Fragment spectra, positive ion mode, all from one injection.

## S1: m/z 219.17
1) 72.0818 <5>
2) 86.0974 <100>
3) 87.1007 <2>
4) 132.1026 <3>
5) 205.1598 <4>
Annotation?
Fragments with one fitting formula: 86.0974 C5H12N+, 72.0818 C4H10N+. Commonly read as 86.0974 (leucine or isoleucine immonium), though other structures fit. No formula scored well. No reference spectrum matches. Observed at 8.2 min.

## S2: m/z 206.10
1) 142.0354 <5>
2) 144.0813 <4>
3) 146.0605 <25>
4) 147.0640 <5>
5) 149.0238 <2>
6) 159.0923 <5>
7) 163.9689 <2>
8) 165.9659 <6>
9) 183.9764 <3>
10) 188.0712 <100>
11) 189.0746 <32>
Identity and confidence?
Likely Tryptophan, NC(Cc1c[nH]c2ccccc12)C(=O)O (C11H12N2O2, [M+H]+). What was isolated is the M+1 isotope of that ion. (p = 0.73). Observed at 8.4 min.

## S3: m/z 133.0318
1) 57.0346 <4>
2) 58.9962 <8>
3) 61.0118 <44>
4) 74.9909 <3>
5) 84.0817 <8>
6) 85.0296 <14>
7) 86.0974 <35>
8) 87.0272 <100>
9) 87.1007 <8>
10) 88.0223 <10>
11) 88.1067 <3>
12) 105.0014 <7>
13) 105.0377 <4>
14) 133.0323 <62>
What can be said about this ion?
Fragments with one fitting formula: 85.0296 C4H5O2+. No formula scored well. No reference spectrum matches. Observed at 8.5 min.

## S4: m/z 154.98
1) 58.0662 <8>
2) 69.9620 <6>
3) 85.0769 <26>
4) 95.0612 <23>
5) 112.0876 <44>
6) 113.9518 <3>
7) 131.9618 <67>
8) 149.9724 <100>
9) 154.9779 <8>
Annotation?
Likely inorganic or metal-containing ion. (p = 0.80). Observed at 8.3 min.

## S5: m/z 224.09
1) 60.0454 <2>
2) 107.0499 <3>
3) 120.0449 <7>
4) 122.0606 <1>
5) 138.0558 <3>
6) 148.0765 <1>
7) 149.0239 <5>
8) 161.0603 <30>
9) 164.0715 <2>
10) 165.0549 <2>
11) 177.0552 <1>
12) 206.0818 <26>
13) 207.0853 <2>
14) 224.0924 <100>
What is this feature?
Fragments with one fitting formula: 60.0454 C2H6NO+. No formula scored well. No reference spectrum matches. Observed at 8.1 min.

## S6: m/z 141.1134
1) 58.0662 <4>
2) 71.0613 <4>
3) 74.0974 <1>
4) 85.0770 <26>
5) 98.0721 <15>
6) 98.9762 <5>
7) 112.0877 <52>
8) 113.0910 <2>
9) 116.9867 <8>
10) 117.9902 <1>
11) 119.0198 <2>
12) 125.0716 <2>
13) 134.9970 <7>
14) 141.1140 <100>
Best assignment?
Fragments with one fitting formula: 85.0770 C4H9N2+, 71.0613 C3H7N2+. No formula scored well. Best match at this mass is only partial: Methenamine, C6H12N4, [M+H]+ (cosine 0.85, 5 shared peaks). Observed at 8.3 min.

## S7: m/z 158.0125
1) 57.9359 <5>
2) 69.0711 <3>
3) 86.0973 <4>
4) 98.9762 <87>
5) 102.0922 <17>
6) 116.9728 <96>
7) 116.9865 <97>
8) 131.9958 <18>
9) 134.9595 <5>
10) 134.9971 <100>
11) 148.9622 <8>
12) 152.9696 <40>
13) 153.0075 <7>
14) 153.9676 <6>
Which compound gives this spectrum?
Likely inorganic or metal-containing ion. (p = 0.80). Observed at 7.9 min.

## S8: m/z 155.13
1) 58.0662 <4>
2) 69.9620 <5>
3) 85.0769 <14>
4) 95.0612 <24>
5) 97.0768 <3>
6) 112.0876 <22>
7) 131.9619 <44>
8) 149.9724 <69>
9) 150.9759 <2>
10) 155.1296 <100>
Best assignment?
Fragments with one fitting formula: 95.0612 C5H7N2+, 85.0769 C4H9N2+. No formula scored well. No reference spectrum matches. Observed at 8.2 min.

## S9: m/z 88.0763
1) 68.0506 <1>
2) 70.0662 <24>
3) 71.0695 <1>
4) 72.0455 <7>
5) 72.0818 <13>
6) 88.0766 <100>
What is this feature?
Fragments with one fitting formula: 72.0818 C4H10N+, 72.0455 C3H6NO+, 70.0662 C4H8N+. Commonly read as 70.0662 (proline immonium), though other structures fit. No formula scored well. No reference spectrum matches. Observed at 8.0 min.

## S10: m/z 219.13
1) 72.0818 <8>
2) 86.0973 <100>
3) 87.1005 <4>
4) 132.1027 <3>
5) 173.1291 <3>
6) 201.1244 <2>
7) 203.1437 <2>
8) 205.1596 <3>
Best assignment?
Fragments with one fitting formula: 86.0973 C5H12N+, 72.0818 C4H10N+. Commonly read as 86.0973 (leucine or isoleucine immonium), though other structures fit. No formula scored well. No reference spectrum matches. Observed at 8.1 min.

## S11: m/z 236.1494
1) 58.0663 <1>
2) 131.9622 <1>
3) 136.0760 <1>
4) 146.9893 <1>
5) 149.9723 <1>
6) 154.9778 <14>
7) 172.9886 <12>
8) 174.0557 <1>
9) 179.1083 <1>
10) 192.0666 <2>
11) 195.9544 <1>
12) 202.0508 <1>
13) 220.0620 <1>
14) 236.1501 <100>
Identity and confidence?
Likely inorganic or metal-containing ion. (p = 0.80). Observed at 7.9 min.

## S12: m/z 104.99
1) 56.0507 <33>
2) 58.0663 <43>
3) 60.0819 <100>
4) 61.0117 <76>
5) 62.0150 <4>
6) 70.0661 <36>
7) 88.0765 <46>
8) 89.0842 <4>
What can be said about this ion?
No formula scored well. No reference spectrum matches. Observed at 8.5 min.

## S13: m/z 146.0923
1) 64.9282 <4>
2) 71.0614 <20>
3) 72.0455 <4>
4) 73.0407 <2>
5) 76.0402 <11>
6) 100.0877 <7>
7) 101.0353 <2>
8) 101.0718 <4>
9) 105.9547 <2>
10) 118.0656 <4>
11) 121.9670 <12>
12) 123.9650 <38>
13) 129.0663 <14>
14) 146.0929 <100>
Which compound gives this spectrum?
Fragments with one fitting formula: 129.0663 C5H9N2O2+, 101.0718 C4H9N2O+, 101.0353 C3H5N2O2+, 76.0402 C2H6NO2+, 72.0455 C3H6NO+, 71.0614 C3H7N2+. No formula scored well. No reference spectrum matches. Observed at 8.2 min.

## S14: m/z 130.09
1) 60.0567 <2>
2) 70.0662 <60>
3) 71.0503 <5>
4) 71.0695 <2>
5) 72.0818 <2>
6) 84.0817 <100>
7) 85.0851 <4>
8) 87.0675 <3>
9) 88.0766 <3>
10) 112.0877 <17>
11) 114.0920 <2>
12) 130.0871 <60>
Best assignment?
No formula scored well. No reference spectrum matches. Observed at 8.4 min.

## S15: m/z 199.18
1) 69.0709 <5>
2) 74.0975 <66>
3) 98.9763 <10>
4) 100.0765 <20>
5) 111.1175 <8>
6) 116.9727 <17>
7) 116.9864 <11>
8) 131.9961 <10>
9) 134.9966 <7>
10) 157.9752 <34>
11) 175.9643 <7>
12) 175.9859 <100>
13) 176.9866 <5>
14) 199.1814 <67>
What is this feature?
Fragments with one fitting formula: 111.1175 C8H15+, 100.0765 C5H10NO+, 74.0975 C4H12N+, 69.0709 C5H9+. No formula scored well. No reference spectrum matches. Observed at 8.1 min.

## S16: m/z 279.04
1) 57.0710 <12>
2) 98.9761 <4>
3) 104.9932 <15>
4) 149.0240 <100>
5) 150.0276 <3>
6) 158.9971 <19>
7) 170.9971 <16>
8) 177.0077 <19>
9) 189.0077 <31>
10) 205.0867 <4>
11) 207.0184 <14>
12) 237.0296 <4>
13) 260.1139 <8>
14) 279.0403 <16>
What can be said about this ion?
Probably not a sample metabolite as such: calcium adduct ion, CaC9H14NO5Na+. (p = 0.50). Observed at 8.5 min.

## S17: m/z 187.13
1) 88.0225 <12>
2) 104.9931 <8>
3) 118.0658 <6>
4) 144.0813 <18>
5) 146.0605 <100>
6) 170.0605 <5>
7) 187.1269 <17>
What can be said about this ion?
No formula scored well. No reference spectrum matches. Observed at 8.4 min.

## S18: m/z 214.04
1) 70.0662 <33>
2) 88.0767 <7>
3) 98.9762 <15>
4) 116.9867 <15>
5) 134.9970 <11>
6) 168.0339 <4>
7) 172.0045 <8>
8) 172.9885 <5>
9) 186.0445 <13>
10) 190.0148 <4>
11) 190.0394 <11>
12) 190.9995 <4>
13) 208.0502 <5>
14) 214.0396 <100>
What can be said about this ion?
Fragments with one fitting formula: 88.0767 C4H10NO+, 70.0662 C4H8N+. Commonly read as 70.0662 (proline immonium), though other structures fit. No formula scored well. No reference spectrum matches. Observed at 8.6 min.

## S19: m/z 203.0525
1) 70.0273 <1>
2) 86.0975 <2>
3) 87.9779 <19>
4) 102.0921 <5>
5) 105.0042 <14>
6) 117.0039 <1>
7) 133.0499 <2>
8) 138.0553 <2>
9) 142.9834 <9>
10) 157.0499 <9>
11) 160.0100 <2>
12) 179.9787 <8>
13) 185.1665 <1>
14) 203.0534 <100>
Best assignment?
No formula scored well. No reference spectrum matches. Observed at 8.2 min.

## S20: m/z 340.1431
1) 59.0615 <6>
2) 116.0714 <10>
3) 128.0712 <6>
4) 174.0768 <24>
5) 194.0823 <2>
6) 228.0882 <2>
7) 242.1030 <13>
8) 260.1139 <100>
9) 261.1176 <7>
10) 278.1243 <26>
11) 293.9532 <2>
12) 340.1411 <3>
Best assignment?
Fragments with one fitting formula: 128.0712 C6H10NO2+, 116.0714 C5H10NO2+. No formula scored well. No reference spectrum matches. Observed at 8.6 min.

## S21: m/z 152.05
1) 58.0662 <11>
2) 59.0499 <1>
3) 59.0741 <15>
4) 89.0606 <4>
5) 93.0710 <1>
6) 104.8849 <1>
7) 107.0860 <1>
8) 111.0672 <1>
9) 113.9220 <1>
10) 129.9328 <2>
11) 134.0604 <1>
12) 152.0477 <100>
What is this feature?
Fragments with one fitting formula: 89.0606 C4H9O2+, 59.0499 C3H7O+. Commonly read as 89.0606 (polyethylene glycol unit), though other structures fit. No formula scored well. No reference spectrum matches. Observed at 8.2 min.

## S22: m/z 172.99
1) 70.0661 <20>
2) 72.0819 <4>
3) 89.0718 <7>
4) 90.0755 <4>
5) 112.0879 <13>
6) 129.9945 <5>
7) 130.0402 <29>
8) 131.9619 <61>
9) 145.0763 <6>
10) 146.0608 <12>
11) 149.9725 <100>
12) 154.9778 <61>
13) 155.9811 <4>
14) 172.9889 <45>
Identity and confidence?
Likely inorganic or metal-containing ion. (p = 0.80). Observed at 8.4 min.

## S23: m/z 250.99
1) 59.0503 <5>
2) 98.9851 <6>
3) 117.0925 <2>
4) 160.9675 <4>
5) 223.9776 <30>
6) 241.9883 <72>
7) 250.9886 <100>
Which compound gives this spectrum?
Likely inorganic or metal-containing ion. (p = 0.80). Observed at 8.5 min.

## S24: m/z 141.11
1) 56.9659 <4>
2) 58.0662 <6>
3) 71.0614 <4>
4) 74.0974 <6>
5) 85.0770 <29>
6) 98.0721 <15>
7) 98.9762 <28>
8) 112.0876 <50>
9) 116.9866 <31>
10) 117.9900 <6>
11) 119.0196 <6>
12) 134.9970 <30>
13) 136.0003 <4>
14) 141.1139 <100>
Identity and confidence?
No formula scored well. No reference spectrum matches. Observed at 8.4 min.

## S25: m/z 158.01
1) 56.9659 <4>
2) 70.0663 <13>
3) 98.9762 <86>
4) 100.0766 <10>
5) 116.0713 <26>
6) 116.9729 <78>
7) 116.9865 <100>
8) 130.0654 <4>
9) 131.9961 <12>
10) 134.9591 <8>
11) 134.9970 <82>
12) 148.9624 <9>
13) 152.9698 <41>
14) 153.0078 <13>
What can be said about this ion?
Likely inorganic or metal-containing ion. (p = 0.80). Observed at 8.6 min.

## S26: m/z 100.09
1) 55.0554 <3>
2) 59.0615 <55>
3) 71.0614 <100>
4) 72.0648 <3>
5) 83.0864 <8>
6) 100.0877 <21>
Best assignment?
Fragments with one fitting formula: 83.0864 C6H11+. No formula scored well. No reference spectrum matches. Observed at 8.3 min.

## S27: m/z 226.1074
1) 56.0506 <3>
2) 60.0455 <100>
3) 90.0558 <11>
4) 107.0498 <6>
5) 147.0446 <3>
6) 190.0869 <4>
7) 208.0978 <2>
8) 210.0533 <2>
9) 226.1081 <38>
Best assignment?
Fragments with one fitting formula: 107.0498 C7H7O+, 90.0558 C3H8NO2+. No formula scored well. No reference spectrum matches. Observed at 8.4 min.

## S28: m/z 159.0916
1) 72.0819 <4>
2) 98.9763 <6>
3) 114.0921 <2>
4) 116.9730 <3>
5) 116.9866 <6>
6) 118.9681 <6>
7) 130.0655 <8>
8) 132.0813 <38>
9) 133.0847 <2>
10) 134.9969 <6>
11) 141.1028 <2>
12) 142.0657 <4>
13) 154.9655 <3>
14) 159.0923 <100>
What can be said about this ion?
Fragments with one fitting formula: 142.0657 C10H8N+, 132.0813 C9H10N+, 130.0655 C9H8N+, 114.0921 C6H12NO+. Commonly read as 130.0655 (indole methylene), though other structures fit. No formula scored well. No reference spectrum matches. Observed at 8.4 min.

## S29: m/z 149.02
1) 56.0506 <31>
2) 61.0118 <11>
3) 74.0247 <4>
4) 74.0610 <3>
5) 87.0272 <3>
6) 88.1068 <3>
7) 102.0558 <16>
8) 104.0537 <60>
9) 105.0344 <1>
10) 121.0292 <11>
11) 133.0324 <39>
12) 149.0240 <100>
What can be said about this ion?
Fragments with one fitting formula: 74.0247 C2H4NO2+. No formula scored well. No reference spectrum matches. Observed at 8.6 min.

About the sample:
Species: Avena barbata
Acquired on: Q Exactive
Preparation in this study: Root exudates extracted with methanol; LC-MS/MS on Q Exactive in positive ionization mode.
Material: root exudate
Method: positive mode, MS/MS, Q Exactive
Time: 9 weeks
Setting: hydroponic culture
Extract: methanol
Data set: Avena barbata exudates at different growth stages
Keywords: Plant exudates, LCMS, Avena
Repository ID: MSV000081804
